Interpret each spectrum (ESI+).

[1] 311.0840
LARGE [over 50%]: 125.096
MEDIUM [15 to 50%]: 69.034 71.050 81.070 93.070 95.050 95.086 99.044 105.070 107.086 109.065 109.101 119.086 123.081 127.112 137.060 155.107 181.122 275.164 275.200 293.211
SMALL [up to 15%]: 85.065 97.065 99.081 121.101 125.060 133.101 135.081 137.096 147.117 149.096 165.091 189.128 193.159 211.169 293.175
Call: Formula candidates: C18H16O3P+ (82% of fragment height); C19H16ClO2+ (82% of fragment height). Low-mass fragments fit 119.086 C9H11+, 109.101 C8H13+, 107.086 C8H11+, 105.070 C8H9+, 95.086 C7H11+, 93.070 C7H9+, 81.070 C6H9+, 71.050 C4H7O+, 69.034 C4H5O+. Observed at 200 s.

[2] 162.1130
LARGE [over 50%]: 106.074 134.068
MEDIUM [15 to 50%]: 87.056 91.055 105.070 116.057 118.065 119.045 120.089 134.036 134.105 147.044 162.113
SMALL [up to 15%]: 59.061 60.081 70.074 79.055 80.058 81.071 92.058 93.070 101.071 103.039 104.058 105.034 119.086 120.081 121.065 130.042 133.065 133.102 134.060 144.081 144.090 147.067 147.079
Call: Tentative composition C7H16NO3+. This scan alone may not settle the call. Some main peaks are unassigned, so the spectrum may be mixed. Observed at 200 s.

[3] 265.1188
LARGE [over 50%]: 93.070 [C7H9+ (*Cc1ccccc1)] 95.050 [C6H7O+] 99.044 [C5H7O2+] 105.070 [C8H9+] 109.065 [C7H9O+] 119.086 [C9H11+] 135.080 [C9H11O+] 161.096 [C11H13O+] 205.122 247.133
MEDIUM [15 to 50%]: 55.055 [C4H7+] 67.055 [C5H7+] 71.050 [C4H7O+] 79.055 [C6H7+ (*c1ccccc1)] 81.070 [C6H9+] 85.065 [C5H9O+] 91.055 [C7H7+ benzyl/tropylium] 95.086 [C7H11+] 107.086 [C8H11+] 117.070 [C9H9+] 121.065 [C8H9O+ (*C(=O)Cc1ccccc1)] 121.101 [C9H13+] 123.081 131.086 [C10H11+] 137.096 [C9H13O+] 145.065 [C10H9O+] 145.101 [C11H13+] 147.080 [C10H11O+] 149.096 [C10H13O+] 159.117 [C12H15+] 173.060 [C11H9O2+ loss of C2H8N2O2] 187.112 189.091 [C12H13O2+ loss of CH4N2O2] 205.085 [C12H13O3+ loss of CH4N2O] 207.102 [C12H15O3+ loss of CH2N2O] 229.120
Call: Likely Phenylacetylglutamine, NC(=O)CCC(NC(=O)Cc1ccccc1)C(=O)O (C13H16N2O4, [M+H]+). This scan alone may not settle the call. Observed at 201 s.
Possible structures for C13H16N2O4 [M+H]+ (probability): Phenylacetylglutamine, NC(=O)CCC(NC(=O)Cc1ccccc1)C(=O)O: 75%; none of these: 25%

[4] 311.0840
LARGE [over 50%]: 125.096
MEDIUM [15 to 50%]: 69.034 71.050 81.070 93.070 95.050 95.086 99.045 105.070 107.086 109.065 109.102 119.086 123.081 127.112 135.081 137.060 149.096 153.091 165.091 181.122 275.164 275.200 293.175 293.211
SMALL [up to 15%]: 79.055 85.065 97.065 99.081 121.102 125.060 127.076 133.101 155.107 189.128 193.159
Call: Formula candidates: C19H16ClO2+ (87% of fragment height); C18H16O3P+ (87% of fragment height). Low-mass fragments fit 119.086 C9H11+, 109.102 C8H13+, 107.086 C8H11+, 105.070 C8H9+, 95.086 C7H11+, 93.070 C7H9+, 85.065 C5H9O+, 81.070 C6H9+, 79.055 C6H7+, 71.050 C4H7O+, 69.034 C4H5O+. Observed at 201 s.

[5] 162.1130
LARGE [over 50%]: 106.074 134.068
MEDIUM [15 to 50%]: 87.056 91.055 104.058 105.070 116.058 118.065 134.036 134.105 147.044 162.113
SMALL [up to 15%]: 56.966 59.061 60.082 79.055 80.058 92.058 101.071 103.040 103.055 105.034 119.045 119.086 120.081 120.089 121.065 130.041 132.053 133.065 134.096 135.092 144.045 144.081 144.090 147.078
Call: Tentative composition C7H16NO3+. This scan alone may not settle the call. Some main peaks are unassigned, so the spectrum may be mixed. Observed at 201 s.

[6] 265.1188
LARGE [over 50%]: 93.070 [C7H9+ (*Cc1ccccc1)] 95.050 [C6H7O+] 99.044 [C5H7O2+] 105.070 [C8H9+] 109.065 [C7H9O+] 119.086 [C9H11+] 123.081 135.081 [C9H11O+] 173.060 [C11H9O2+ loss of C2H8N2O2] 205.122 207.102 [C12H15O3+ loss of CH2N2O] 247.133
MEDIUM [15 to 50%]: 67.055 [C5H7+] 71.050 [C4H7O+] 79.055 [C6H7+ (*c1ccccc1)] 81.070 [C6H9+] 85.065 [C5H9O+] 91.055 [C7H7+ benzyl/tropylium] 95.086 [C7H11+] 97.065 [C6H9O+] 107.086 [C8H11+] 117.070 [C9H9+] 121.065 [C8H9O+ (*C(=O)Cc1ccccc1)] 121.101 [C9H13+] 131.086 [C10H11+] 145.065 [C10H9O+] 145.101 [C11H13+] 147.081 [C10H11O+] 149.096 [C10H13O+] 159.117 [C12H15+] 161.096 [C11H13O+] 187.112 189.091 [C12H13O2+ loss of CH4N2O2] 205.086 [C12H13O3+ loss of CH4N2O] 217.086 229.122
Call: Likely Phenylacetylglutamine, NC(=O)CCC(NC(=O)Cc1ccccc1)C(=O)O (C13H16N2O4, [M+H]+). This scan alone may not settle the call. Observed at 201 s.
Possible structures for C13H16N2O4 [M+H]+ (probability): Phenylacetylglutamine, NC(=O)CCC(NC(=O)Cc1ccccc1)C(=O)O: 75%; none of these: 25%

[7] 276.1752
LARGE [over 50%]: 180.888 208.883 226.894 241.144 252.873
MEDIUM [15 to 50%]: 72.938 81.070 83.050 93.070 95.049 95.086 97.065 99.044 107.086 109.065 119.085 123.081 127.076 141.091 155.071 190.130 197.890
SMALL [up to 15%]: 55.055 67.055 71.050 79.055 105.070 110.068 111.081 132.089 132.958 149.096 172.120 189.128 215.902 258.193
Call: Low-mass fragments fit 119.085 C9H11+, 105.070 C8H9+, 95.086 C7H11+, 93.070 C7H9+, 83.050 C5H7O+, 81.070 C6H9+, 79.055 C6H7+, 71.050 C4H7O+, 67.055 C5H7+, 55.055 C4H7+. Observed at 201 s.

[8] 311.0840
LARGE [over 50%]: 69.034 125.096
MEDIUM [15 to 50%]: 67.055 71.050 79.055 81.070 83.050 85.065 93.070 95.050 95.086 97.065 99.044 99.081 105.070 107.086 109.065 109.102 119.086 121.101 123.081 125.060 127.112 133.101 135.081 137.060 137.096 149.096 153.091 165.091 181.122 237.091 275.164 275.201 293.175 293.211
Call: Formula candidates: C18H16O3P+ (91% of fragment height); C19H16ClO2+ (91% of fragment height). Low-mass fragments fit 119.086 C9H11+, 109.102 C8H13+, 107.086 C8H11+, 105.070 C8H9+, 95.086 C7H11+, 93.070 C7H9+, 81.070 C6H9+, 79.055 C6H7+, 71.050 C4H7O+, 69.034 C4H5O+, 67.055 C5H7+. Observed at 202 s.

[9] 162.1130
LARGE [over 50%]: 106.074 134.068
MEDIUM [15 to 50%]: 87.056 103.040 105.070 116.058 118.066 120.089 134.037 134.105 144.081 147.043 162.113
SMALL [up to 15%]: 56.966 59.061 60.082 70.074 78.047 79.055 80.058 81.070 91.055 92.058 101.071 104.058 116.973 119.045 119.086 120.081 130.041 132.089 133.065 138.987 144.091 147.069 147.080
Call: The ion is C7H16NO3+. This scan alone may not settle the call. Some main peaks are unassigned, so the spectrum may be mixed. Observed at 202 s.

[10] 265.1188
LARGE [over 50%]: 93.070 [C7H9+ (*Cc1ccccc1)] 99.044 [C5H7O2+] 161.096 [C11H13O+] 205.122 207.102 [C12H15O3+ loss of CH2N2O] 247.133
MEDIUM [15 to 50%]: 67.055 [C5H7+] 71.050 [C4H7O+] 79.055 [C6H7+ (*c1ccccc1)] 81.070 [C6H9+] 85.065 [C5H9O+] 91.055 [C7H7+ benzyl/tropylium] 95.050 [C6H7O+] 95.086 [C7H11+] 97.065 [C6H9O+] 105.070 [C8H9+] 107.086 [C8H11+] 109.065 [C7H9O+] 117.070 [C9H9+] 119.086 [C9H11+] 121.065 [C8H9O+ (*C(=O)Cc1ccccc1)] 121.102 [C9H13+] 123.081 131.086 [C10H11+] 133.101 [C10H13+] 135.081 [C9H11O+] 145.065 [C10H9O+] 145.101 [C11H13+] 147.080 [C10H11O+] 149.096 [C10H13O+] 159.117 [C12H15+] 173.060 [C11H9O2+ loss of C2H8N2O2] 187.112 189.091 [C12H13O2+ loss of CH4N2O2] 205.086 [C12H13O3+ loss of CH4N2O] 229.122
Call: Likely Phenylacetylglutamine, NC(=O)CCC(NC(=O)Cc1ccccc1)C(=O)O (C13H16N2O4, [M+H]+). This scan alone may not settle the call. Observed at 202 s.
Possible structures for C13H16N2O4 [M+H]+ (probability): Phenylacetylglutamine, NC(=O)CCC(NC(=O)Cc1ccccc1)C(=O)O: 75%; none of these: 25%

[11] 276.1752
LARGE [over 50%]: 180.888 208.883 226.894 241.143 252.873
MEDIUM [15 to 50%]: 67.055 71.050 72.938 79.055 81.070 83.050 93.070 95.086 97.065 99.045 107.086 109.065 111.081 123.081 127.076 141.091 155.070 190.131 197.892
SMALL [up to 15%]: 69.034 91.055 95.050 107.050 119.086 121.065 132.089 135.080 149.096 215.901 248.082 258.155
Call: Low-mass fragments fit 119.086 C9H11+, 95.086 C7H11+, 93.070 C7H9+, 91.055 C7H7+, 83.050 C5H7O+, 81.070 C6H9+, 79.055 C6H7+, 69.034 C4H5O+, 67.055 C5H7+. Observed at 202 s.

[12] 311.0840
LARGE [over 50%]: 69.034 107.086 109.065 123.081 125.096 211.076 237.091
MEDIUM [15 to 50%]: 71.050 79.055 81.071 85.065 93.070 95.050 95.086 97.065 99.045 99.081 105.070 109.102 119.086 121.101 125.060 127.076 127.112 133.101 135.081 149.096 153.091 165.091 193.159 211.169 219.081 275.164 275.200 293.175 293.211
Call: Formula candidates: C18H16O3P+ (91% of fragment height); C19H16ClO2+ (91% of fragment height). Low-mass fragments fit 119.086 C9H11+, 109.102 C8H13+, 107.086 C8H11+, 105.070 C8H9+, 95.086 C7H11+, 93.070 C7H9+, 85.065 C5H9O+, 81.071 C6H9+, 79.055 C6H7+, 71.050 C4H7O+, 69.034 C4H5O+. Observed at 202 s.

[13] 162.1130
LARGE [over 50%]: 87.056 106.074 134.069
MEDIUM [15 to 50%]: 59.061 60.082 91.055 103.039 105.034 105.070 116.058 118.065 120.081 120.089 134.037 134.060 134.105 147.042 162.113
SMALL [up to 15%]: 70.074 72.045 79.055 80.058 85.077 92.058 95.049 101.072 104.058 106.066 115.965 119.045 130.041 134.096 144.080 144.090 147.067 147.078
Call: The ion is C7H16NO3+. This scan alone may not settle the call. Some main peaks are unassigned, so the spectrum may be mixed. Observed at 202 s.

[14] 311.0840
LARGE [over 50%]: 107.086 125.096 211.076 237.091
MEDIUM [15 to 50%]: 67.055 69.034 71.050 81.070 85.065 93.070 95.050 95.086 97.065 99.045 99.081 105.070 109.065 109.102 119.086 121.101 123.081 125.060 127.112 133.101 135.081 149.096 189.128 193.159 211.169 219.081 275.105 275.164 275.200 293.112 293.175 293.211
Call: Formula candidates: C18H16O3P+ (87% of fragment height); C19H16ClO2+ (87% of fragment height). Low-mass fragments fit 119.086 C9H11+, 109.102 C8H13+, 107.086 C8H11+, 105.070 C8H9+, 95.086 C7H11+, 93.070 C7H9+, 85.065 C5H9O+, 81.070 C6H9+, 71.050 C4H7O+, 69.034 C4H5O+, 67.055 C5H7+. Observed at 203 s.

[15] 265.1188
LARGE [over 50%]: 99.045 [C5H7O2+] 161.096 [C11H13O+] 207.102 [C12H15O3+ loss of CH2N2O]
MEDIUM [15 to 50%]: 67.055 [C5H7+] 71.050 [C4H7O+] 79.055 [C6H7+ (*c1ccccc1)] 81.070 [C6H9+] 85.065 [C5H9O+] 91.055 [C7H7+ benzyl/tropylium] 93.070 [C7H9+ (*Cc1ccccc1)] 95.050 [C6H7O+] 105.070 [C8H9+] 107.086 [C8H11+] 109.065 [C7H9O+] 119.086 [C9H11+] 121.065 [C8H9O+ (*C(=O)Cc1ccccc1)] 123.081 133.101 [C10H13+] 135.081 [C9H11O+] 145.065 [C10H9O+] 145.101 [C11H13+] 147.081 [C10H11O+] 149.096 [C10H13O+] 159.117 [C12H15+] 187.112 189.091 [C12H13O2+ loss of CH4N2O2] 194.073 205.086 [C12H13O3+ loss of CH4N2O] 205.122 229.122 247.133
SMALL [up to 15%]: 95.086 [C7H11+] 117.070 [C9H9+] 131.086 [C10H11+] 137.096 [C9H13O+] 173.060 [C11H9O2+ loss of C2H8N2O2]
Call: Likely Phenylacetylglutamine, NC(=O)CCC(NC(=O)Cc1ccccc1)C(=O)O (C13H16N2O4, [M+H]+). This scan alone may not settle the call. Observed at 203 s.
Possible structures for C13H16N2O4 [M+H]+ (probability): Phenylacetylglutamine, NC(=O)CCC(NC(=O)Cc1ccccc1)C(=O)O: 75%; none of these: 25%

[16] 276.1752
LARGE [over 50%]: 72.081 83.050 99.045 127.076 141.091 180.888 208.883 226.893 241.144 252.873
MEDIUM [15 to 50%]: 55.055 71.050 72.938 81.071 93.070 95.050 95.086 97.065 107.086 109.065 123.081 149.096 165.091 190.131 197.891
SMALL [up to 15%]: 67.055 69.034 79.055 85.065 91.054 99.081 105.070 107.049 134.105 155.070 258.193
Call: Low-mass fragments fit 105.070 C8H9+, 99.081 C6H11O+, 99.045 C5H7O2+, 95.086 C7H11+, 93.070 C7H9+, 91.054 C7H7+, 81.071 C6H9+, 79.055 C6H7+, 72.081 C4H10N+, 71.050 C4H7O+, 69.034 C4H5O+, 67.055 C5H7+, 55.055 C4H7+. Observed at 203 s.

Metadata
Source given for the study: chemicals
Instrument: Q Exactive Plus
Study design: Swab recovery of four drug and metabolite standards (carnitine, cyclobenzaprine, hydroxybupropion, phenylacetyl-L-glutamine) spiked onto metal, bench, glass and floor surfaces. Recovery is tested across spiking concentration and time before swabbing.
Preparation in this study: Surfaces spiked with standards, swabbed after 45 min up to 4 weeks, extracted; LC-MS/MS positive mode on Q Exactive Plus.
Setting: Metal surface
Dose: 0.05 uM
Time: 45 min
Material: hydroxybupropion
Title: Swabbing Project Massive Documents data
Repository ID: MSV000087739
